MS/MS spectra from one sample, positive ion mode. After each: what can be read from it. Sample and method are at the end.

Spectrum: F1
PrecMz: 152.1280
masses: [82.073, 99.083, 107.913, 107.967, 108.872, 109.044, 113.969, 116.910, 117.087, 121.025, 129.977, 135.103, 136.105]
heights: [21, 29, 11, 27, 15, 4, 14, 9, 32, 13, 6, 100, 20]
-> Composition C6H18NO3+; not identified further. This scan alone may not settle the call. Some main peaks are unassigned, so the spectrum may be mixed. Retention 50 s.

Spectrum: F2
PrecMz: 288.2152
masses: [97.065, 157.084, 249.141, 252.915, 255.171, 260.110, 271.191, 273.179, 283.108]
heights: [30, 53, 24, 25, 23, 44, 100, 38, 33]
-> Tentative composition C15H30NO4+. Some main peaks are unassigned, so the spectrum may be mixed. Retention 55 s.

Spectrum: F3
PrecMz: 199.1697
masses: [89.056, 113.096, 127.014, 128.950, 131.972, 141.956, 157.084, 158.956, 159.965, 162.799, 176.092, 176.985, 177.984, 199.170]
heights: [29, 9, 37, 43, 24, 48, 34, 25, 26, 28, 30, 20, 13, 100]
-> Tentative composition C12H23O2+. This spectrum alone may not be enough to confirm it. Some main peaks are unassigned, so the spectrum may be mixed. Retention 52 s.

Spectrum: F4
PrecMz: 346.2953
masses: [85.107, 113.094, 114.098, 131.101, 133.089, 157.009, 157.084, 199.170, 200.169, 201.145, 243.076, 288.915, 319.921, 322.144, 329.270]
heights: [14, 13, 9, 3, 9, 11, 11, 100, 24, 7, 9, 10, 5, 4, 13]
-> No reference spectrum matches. Tentative formulas, best first: C19H40NO4+ (31% of fragment height). Precursor loses NH3 to 329.270. Retention 50 s.

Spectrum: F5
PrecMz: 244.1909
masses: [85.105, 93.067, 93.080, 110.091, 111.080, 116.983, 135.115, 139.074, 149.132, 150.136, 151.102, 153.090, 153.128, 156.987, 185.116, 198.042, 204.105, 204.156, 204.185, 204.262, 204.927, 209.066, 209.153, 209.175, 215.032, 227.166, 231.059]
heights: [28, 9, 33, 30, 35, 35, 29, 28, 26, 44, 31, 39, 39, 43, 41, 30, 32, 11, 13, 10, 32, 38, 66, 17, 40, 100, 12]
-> Composition C13H26NO3+; not identified further. Some main peaks are unassigned, so the spectrum may be mixed. Retention 55 s.

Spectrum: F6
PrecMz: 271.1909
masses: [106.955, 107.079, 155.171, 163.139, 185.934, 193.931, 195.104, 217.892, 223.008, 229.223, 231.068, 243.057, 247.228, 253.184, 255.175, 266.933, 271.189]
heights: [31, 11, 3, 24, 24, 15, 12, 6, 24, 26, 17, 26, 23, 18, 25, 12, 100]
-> Tentative composition C15H27O4+. Another ion of the same compound would help confirm this. Some main peaks are unassigned, so the spectrum may be mixed. Retention 54 s.

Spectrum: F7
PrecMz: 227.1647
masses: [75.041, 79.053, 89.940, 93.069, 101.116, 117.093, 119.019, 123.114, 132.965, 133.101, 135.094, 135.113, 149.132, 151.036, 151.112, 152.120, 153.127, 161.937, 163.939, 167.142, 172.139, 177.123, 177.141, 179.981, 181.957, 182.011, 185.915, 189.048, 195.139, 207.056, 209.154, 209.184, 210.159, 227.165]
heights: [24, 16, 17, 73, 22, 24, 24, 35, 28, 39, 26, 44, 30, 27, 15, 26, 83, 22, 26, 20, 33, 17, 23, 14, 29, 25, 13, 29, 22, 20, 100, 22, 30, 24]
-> [M+H]+ of C13H22O3; a weak lead is Methyl dihydrojasmonate, CCCCCC1C(=O)CCC1CC(=O)OC or something close to it. Some main peaks are unassigned, so the spectrum may be mixed. Retention 53 s.

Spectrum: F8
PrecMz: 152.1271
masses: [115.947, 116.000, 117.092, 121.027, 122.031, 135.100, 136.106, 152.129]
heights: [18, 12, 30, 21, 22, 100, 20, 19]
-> Composition C6H18NO3+; not identified further. This scan alone may not settle the call. Retention 51 s.

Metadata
Source given for the study: Homo sapiens
Acquired on: maXis
Sample metadata: method: UPLC-Q-TOF maXis positive mode; material: personal beauty product
Data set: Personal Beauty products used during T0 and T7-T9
